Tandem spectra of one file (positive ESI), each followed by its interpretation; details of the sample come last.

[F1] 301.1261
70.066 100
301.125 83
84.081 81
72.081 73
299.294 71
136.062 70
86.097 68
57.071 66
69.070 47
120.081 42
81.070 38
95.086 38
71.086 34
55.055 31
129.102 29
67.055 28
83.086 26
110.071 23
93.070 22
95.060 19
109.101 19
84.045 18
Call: Fragments with one fitting formula: 129.102 C6H13N2O+, 120.081 C8H10N+, 110.071 C5H8N3+, 109.101 C8H13+, 95.086 C7H11+, 95.060 C5H7N2+, 93.070 C7H9+, 86.097 C5H12N+, 84.081 C5H10N+, 84.045 C4H6NO+, 83.086 C6H11+, 81.070 C6H9+, 72.081 C4H10N+, 71.086 C5H11+, 70.066 C4H8N+, 69.070 C5H9+, 67.055 C5H7+, 57.071 C4H9+, 55.055 C4H7+. Commonly read as 120.081 (phenylalanine immonium), 110.071 (histidine immonium), 86.097 (leucine or isoleucine immonium), though other structures fit. It comes off at 1.3 min.

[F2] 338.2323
338.232 100 precursor
320.221 65
81.070 29 C6H9+
67.055 24 C5H7+
79.055 24 C6H7+
93.070 24 C7H9+
91.055 23 C7H7+
151.075 22 C9H11O2+ loss of C10H21NO2
105.070 20 C8H9+
95.049 19 C6H7O+
94.065 19 C6H8N+
306.206 18 C18H28NO3+ loss of CH4O
55.055 18 C4H7+
95.086 17 C7H11+
107.086 17 C8H11+
96.081 15 C6H10N+
110.060 15 C6H8NO+
123.080 15 C8H11O+
69.070 14 C5H9+
58.066 14 C3H8N+
109.065 13 C7H9O+
119.085 13 C9H11+
Call: C19H32NO4+; most likely C19H31NO4 as [M+H]+. No structure assigned. Confidence 0.70. It comes off at 2.5 min.
Candidates for C19H31NO4 [M+H]+, with the chance of each: 7% COC12CC3(CCC4C5C(CCN4C)CC(O)C(O1)C53)CCC2O; 6% COC1CC2C(CCN3CC4CC5OCOC5CC4CC23)CC1O; 5% COC1CC2CCN3CC4CC5OCOC5CC4CC3C2CC1O; 5% COC1C(O)CCC2CC3C4CC5OCOC5CC4CCN3CC21; 77% something else

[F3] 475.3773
475.378 100 precursor
81.070 73 C6H9+
67.055 73 C5H7+
95.086 61 C7H11+
93.070 45 C7H9+
79.055 39 C6H7+
105.070 38 C8H9+
335.257 36
119.086 32 C9H11+
69.070 29 C5H9+
131.085 26 C10H11+
91.054 26 C7H7+
433.231 25
145.101 24 C11H13+
55.055 23 C4H7+
107.086 22 C8H11+
109.101 19 C8H13+
121.101 18
83.086 18 C6H11+
57.034 16 C3H5O+
383.331 15 C27H43O+ loss of C3H8O3
133.101 14 C10H13+
Call: Ion formula probably C30H51O4+. It comes off at 2.9 min.

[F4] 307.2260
275.200 100
81.070 92 C6H9+
67.055 91 C5H7+
277.216 78 C18H29O2+ loss of CH2O
107.086 73 C8H11+
93.070 68 C7H9+
79.055 66 C6H7+
95.086 56 C7H11+
307.226 54 precursor
91.055 53 C7H7+
55.055 52 C4H7+
95.049 52 C6H7O+
105.070 51 C8H9+
71.086 50 C5H11+
119.085 43 C9H11+ loss of C10H20O3
151.111 37 C10H15O+ loss of C9H16O2
133.101 37 C10H13+ loss of C9H18O3
137.096 36 C9H13O+ loss of C10H18O2
69.070 36 C5H9+
107.049 35 C7H7O+
99.081 34 C6H11O+
121.101 33
Call: Composition C19H31O3+; not identified further. Confidence 1.00. It comes off at 3.0 min.

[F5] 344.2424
240.232 100
81.070 44 C6H9+
67.055 31 C5H7+
93.070 30 C7H9+
79.055 29 C6H7+
95.086 29 C7H11+
91.055 24 C7H7+
109.065 23 C7H9O+
69.070 22 C5H9+
97.065 22 C6H9O+
105.070 21 C8H9+
55.055 19 C4H7+
131.085 18 C10H11+
119.085 18 C9H11+
81.034 17 C5H5O+
241.235 16
107.086 16 C8H11+
95.049 14 C6H7O+
117.070 13 C9H9+
121.101 13
57.070 13 C4H9+
129.070 12 C10H9+
Call: C18H34NO5+; most likely C18H30O5 as [M+NH4]+. No structure assigned. Confidence 0.96. It comes off at 2.7 min.

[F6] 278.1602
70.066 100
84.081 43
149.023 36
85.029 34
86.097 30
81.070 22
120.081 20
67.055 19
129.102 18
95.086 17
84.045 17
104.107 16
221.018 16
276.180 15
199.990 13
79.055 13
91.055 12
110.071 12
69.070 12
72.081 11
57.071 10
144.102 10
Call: Fragments with one fitting formula: 110.071 C5H8N3+, 104.107 C5H14NO+, 95.086 C7H11+, 86.097 C5H12N+, 85.029 C4H5O2+, 84.081 C5H10N+, 84.045 C4H6NO+, 81.070 C6H9+, 72.081 C4H10N+, 70.066 C4H8N+, 69.070 C5H9+, 67.055 C5H7+, 57.071 C4H9+. Commonly read as 104.107 (choline), 86.097 (leucine or isoleucine immonium), 84.081 (lysine or pipecolate immonium), though other structures fit. It comes off at 0.6 min.

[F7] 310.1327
292.121 100
84.081 23 C5H10N+
86.097 22 C5H12N+
70.066 22 C4H8N+
110.072 16
67.055 15 C5H7+
138.022 15 C3H8NO3S+ loss of C9H16O3
72.081 15 C4H10N+
81.070 14 C6H9+
79.055 14 C6H7+
137.046 14
120.081 14 C8H10N+ loss of C4H14O6S
293.124 14
274.111 14 C12H20NO4S+ loss of 2 H2O
93.070 14 C7H9+
95.086 13 C7H11+
126.022 11 C2H8NO3S+ loss of C10H16O3
210.148 11 C12H20NO2+ loss of H4O4S
84.045 10 C4H6NO+
55.055 9 C4H7+
91.055 9 C7H7+
123.080 9 C8H11O+ loss of C4H13NO5S
Call: Composition C12H24NO6S+; not identified further. Confidence 0.97. It comes off at 2.2 min.

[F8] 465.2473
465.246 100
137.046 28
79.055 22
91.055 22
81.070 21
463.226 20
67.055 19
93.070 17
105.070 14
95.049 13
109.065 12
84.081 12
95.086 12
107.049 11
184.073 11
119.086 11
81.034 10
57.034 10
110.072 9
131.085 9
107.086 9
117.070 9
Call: Fragments with one fitting formula: 131.085 C10H11+, 119.086 C9H11+, 117.070 C9H9+, 110.072 C5H8N3+, 109.065 C7H9O+, 107.086 C8H11+, 107.049 C7H7O+, 105.070 C8H9+, 95.086 C7H11+, 95.049 C6H7O+, 93.070 C7H9+, 91.055 C7H7+, 84.081 C5H10N+, 81.070 C6H9+, 81.034 C5H5O+, 79.055 C6H7+, 67.055 C5H7+, 57.034 C3H5O+. Commonly read as 110.072 (histidine immonium), 91.055 (benzyl or tropylium), 84.081 (lysine or pipecolate immonium), though other structures fit. It comes off at 2.5 min.

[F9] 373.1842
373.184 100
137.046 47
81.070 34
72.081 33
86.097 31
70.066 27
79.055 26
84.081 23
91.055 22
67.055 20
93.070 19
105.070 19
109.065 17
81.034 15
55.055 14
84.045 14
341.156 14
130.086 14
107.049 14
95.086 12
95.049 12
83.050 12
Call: Fragments with one fitting formula: 130.086 C6H12NO2+, 109.065 C7H9O+, 107.049 C7H7O+, 105.070 C8H9+, 95.086 C7H11+, 95.049 C6H7O+, 93.070 C7H9+, 91.055 C7H7+, 86.097 C5H12N+, 84.081 C5H10N+, 84.045 C4H6NO+, 83.050 C5H7O+, 81.070 C6H9+, 81.034 C5H5O+, 79.055 C6H7+, 72.081 C4H10N+, 70.066 C4H8N+, 67.055 C5H7+, 55.055 C4H7+. Commonly read as 91.055 (benzyl or tropylium), 86.097 (leucine or isoleucine immonium), 84.081 (lysine or pipecolate immonium), though other structures fit. It comes off at 2.4 min.

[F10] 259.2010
84.081 100 C5H10N+ loss of C8H17NO3
234.951 55
86.097 46 C5H12N+ loss of C8H15NO3
130.086 35 C6H12NO2+ loss of C7H15NO
259.201 32 precursor
132.102 23 C6H14NO2+ loss of C7H13NO
196.169 19 C12H22NO+ loss of CH5NO2
104.107 18 C5H14NO+ loss of C8H13NO2
72.081 15 C4H10N+ loss of C9H17NO3
84.045 14 C4H6NO+ loss of C9H21NO2
101.071 13 C4H9N2O+ loss of C9H18O2
70.066 8 C4H8N+ loss of C9H19NO3
56.966 7
214.145 7 C11H20NO3+ loss of C2H7N
69.070 7 C5H9+ loss of C8H18N2O3
98.984 7
67.055 7 C5H7+ loss of C8H20N2O3
129.103 7 C6H13N2O+ loss of C7H14O2
57.071 7 C4H9+
129.066 7 C5H9N2O2+ loss of C8H18O
55.055 7 C4H7+
242.175 6 C13H24NO3+ loss of NH3
Call: C13H27N2O3+; most likely C13H23NO3 as [M+NH4]+. No structure assigned. Confidence 0.72. It comes off at 1.2 min.

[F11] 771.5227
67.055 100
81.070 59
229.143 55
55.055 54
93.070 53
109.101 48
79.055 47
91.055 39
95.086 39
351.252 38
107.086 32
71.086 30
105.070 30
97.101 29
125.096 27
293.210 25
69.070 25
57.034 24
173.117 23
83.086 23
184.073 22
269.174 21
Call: Fragments with one fitting formula: 125.096 C8H13O+, 109.101 C8H13+, 107.086 C8H11+, 105.070 C8H9+, 97.101 C7H13+, 95.086 C7H11+, 93.070 C7H9+, 91.055 C7H7+, 83.086 C6H11+, 81.070 C6H9+, 79.055 C6H7+, 71.086 C5H11+, 69.070 C5H9+, 67.055 C5H7+, 57.034 C3H5O+, 55.055 C4H7+. Commonly read as 91.055 (benzyl or tropylium), though other structures fit. It comes off at 2.8 min.

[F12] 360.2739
60.045 100 C2H6NO+
360.274 34 precursor
67.055 18 C5H7+
81.070 14 C6H9+
79.055 13 C6H7+
95.086 12 C7H11+
91.054 12 C7H7+
85.029 11 C4H5O2+
109.101 11 C8H13+
160.133 11 C8H18NO2+
187.133 11 C10H19O3+ loss of C9H19NO2
93.070 10 C7H9+
173.117 10 C9H17O3+ loss of C10H21NO2
105.070 9 C8H9+
109.065 7 C7H9O+
69.070 7 C5H9+
155.106 7 C9H15O2+
55.055 7 C4H7+
117.070 7 C9H9+
119.086 6 C9H11+
131.086 6 C10H11+
107.086 6 C8H11+
Call: C19H38NO5+; most likely C19H37NO5 as [M+H]+. No structure assigned. Confidence 0.76. It comes off at 2.6 min.

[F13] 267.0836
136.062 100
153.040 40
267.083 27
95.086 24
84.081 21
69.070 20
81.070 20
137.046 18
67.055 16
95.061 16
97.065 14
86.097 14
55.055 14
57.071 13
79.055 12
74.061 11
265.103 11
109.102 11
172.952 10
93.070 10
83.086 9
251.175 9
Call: Fragments with one fitting formula: 137.046 C5H5N4O+, 109.102 C8H13+, 97.065 C6H9O+, 95.086 C7H11+, 95.061 C5H7N2+, 93.070 C7H9+, 86.097 C5H12N+, 84.081 C5H10N+, 83.086 C6H11+, 81.070 C6H9+, 79.055 C6H7+, 74.061 C3H8NO+, 69.070 C5H9+, 67.055 C5H7+, 57.071 C4H9+, 55.055 C4H7+. Commonly read as 84.081 (lysine or pipecolate immonium), though other structures fit. Tentative formulas, best first: C9H11N6O4+ 0.11. It comes off at 1.7 min.

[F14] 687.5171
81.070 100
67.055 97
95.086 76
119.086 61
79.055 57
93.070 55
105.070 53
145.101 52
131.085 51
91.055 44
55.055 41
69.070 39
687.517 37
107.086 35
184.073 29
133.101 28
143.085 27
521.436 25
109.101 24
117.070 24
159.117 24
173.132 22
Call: Fragments with one fitting formula: 159.117 C12H15+, 145.101 C11H13+, 143.085 C11H11+, 133.101 C10H13+, 131.085 C10H11+, 119.086 C9H11+, 117.070 C9H9+, 109.101 C8H13+, 107.086 C8H11+, 105.070 C8H9+, 95.086 C7H11+, 93.070 C7H9+, 91.055 C7H7+, 81.070 C6H9+, 79.055 C6H7+, 69.070 C5H9+, 67.055 C5H7+, 55.055 C4H7+. Commonly read as 91.055 (benzyl or tropylium), though other structures fit. It comes off at 2.9 min.

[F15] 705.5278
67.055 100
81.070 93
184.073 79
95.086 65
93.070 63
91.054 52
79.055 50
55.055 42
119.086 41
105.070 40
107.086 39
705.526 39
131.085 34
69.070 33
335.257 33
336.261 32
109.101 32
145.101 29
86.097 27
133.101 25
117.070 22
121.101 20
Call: Fragments with one fitting formula: 145.101 C11H13+, 133.101 C10H13+, 131.085 C10H11+, 119.086 C9H11+, 117.070 C9H9+, 109.101 C8H13+, 107.086 C8H11+, 105.070 C8H9+, 95.086 C7H11+, 93.070 C7H9+, 91.054 C7H7+, 86.097 C5H12N+, 81.070 C6H9+, 79.055 C6H7+, 69.070 C5H9+, 67.055 C5H7+, 55.055 C4H7+. Commonly read as 91.054 (benzyl or tropylium), though other structures fit. It comes off at 2.9 min.

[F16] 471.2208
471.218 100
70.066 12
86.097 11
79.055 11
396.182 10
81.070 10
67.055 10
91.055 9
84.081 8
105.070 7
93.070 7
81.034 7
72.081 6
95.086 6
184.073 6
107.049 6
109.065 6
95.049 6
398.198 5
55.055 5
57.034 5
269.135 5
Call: Fragments with one fitting formula: 109.065 C7H9O+, 107.049 C7H7O+, 105.070 C8H9+, 95.086 C7H11+, 95.049 C6H7O+, 93.070 C7H9+, 91.055 C7H7+, 86.097 C5H12N+, 84.081 C5H10N+, 81.070 C6H9+, 81.034 C5H5O+, 79.055 C6H7+, 72.081 C4H10N+, 70.066 C4H8N+, 67.055 C5H7+, 57.034 C3H5O+, 55.055 C4H7+. Commonly read as 91.055 (benzyl or tropylium), 84.081 (lysine or pipecolate immonium), 70.066 (proline immonium), though other structures fit. It comes off at 2.4 min.

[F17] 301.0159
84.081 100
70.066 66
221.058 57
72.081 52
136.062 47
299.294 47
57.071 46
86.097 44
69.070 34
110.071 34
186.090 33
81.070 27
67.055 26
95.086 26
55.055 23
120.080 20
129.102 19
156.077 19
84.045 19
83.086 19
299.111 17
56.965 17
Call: Fragments with one fitting formula: 95.086 C7H11+, 86.097 C5H12N+, 84.081 C5H10N+, 84.045 C4H6NO+, 83.086 C6H11+, 81.070 C6H9+, 72.081 C4H10N+, 70.066 C4H8N+, 69.070 C5H9+, 67.055 C5H7+, 57.071 C4H9+, 55.055 C4H7+. Commonly read as 86.097 (leucine or isoleucine immonium), 84.081 (lysine or pipecolate immonium), 84.045 (glutamate or glutamine fragment), though other structures fit. It comes off at 1.0 min.

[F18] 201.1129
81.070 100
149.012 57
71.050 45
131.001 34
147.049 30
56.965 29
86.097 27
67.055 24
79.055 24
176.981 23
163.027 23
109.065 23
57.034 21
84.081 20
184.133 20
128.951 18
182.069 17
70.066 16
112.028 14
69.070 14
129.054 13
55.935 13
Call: Losses from the precursor: C5H8O4 to 69.070. Fragments with one fitting formula: 109.065 C7H9O+, 84.081 C5H10N+, 81.070 C6H9+, 79.055 C6H7+, 71.050 C4H7O+, 70.066 C4H8N+, 69.070 C5H9+, 67.055 C5H7+, 57.034 C3H5O+. Commonly read as 84.081 (lysine or pipecolate immonium), 70.066 (proline immonium), though other structures fit. It comes off at 2.1 min.

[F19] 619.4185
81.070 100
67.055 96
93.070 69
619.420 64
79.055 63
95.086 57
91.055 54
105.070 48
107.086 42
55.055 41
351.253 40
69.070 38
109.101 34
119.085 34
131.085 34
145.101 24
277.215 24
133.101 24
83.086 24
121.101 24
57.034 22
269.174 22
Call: Fragments with one fitting formula: 145.101 C11H13+, 133.101 C10H13+, 131.085 C10H11+, 119.085 C9H11+, 109.101 C8H13+, 107.086 C8H11+, 105.070 C8H9+, 95.086 C7H11+, 93.070 C7H9+, 91.055 C7H7+, 83.086 C6H11+, 81.070 C6H9+, 79.055 C6H7+, 69.070 C5H9+, 67.055 C5H7+, 57.034 C3H5O+, 55.055 C4H7+. Commonly read as 91.055 (benzyl or tropylium), though other structures fit. It comes off at 2.8 min.

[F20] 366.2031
173.128 100 C8H17N2O2+ loss of C10H11NO3
72.081 68 C4H10N+
201.123 53 C9H17N2O3+ loss of C9H11NO2
70.066 42 C4H8N+
120.081 39 C8H10N+
74.061 28 C3H8NO+
84.081 26 C5H10N+
86.097 26 C5H12N+
110.071 24 C5H8N3+
101.071 23 C4H9N2O+
128.107 20 C7H14NO+
137.046 18 C4H9O5+
129.102 16 C6H13N2O+
84.045 13 C4H6NO+
95.061 13 C5H7N2+
56.050 12 C3H6N+
153.041 11
91.055 11 C7H7+
166.086 11
93.070 10 C7H9+
55.055 9 C4H7+
81.034 8 C5H5O+
Call: Tentatively Thr-Val-Phe, CC(C)C(NC(=O)C(N)C(C)O)C(=O)NC(Cc1ccccc1)C(=O)O or a related isomer (C18H27N3O5, [M+H]+). Class: Polypeptides. Confidence 0.52. It comes off at 2.3 min.
Candidates for C18H27N3O5 [M+H]+, with the chance of each: 26% Val-Thr-Phe, CC(C)C(N)C(=O)NC(C(=O)NC(Cc1ccccc1)C(=O)O)C(C)O; 8% Thr-Val-Phe, CC(C)C(NC(=O)C(N)C(C)O)C(=O)NC(Cc1ccccc1)C(=O)O; 66% something else

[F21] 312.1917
91.055 100 C7H7+
312.191 96 precursor
110.071 77 C5H8N3+
149.023 33 C8H5O3+ loss of C7H21N3O
70.066 32 C4H8N+
266.185 25
57.071 25 C4H9+
69.070 22 C5H9+
95.086 20 C7H11+
81.070 20 C6H9+
67.055 18 C5H7+
84.081 16 C5H10N+
55.055 16 C4H7+
156.077 14 C6H10N3O2+ loss of C9H16O2
71.086 14 C5H11+
95.061 13 C5H7N2+
109.101 11 C8H13+
72.081 11 C4H10N+
86.097 10 C5H12N+
56.965 9
97.101 9 C7H13+
93.070 9 C7H9+
Call: C15H26N3O4+; most likely C15H25N3O4 as [M+H]+. No structure assigned. This scan alone may not settle the call. Confidence 0.74. It comes off at 1.4 min.

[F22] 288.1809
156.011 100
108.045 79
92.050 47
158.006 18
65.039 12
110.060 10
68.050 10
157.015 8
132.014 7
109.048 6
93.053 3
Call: Fragments with one fitting formula: 110.060 C6H8NO+, 68.050 C4H6N+, 65.039 C5H5+. It comes off at 2.4 min.

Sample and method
Sample origin: Mus musculus
Mass spectrometer: Q Exactive Plus
Treatment: uninfected, no treatment
Material: oesophagus
Strain: C3H/HeJ
Method: C8 column, positive mode, Q Exactive Plus
Time: 17 days after infection
Health: healthy
Study: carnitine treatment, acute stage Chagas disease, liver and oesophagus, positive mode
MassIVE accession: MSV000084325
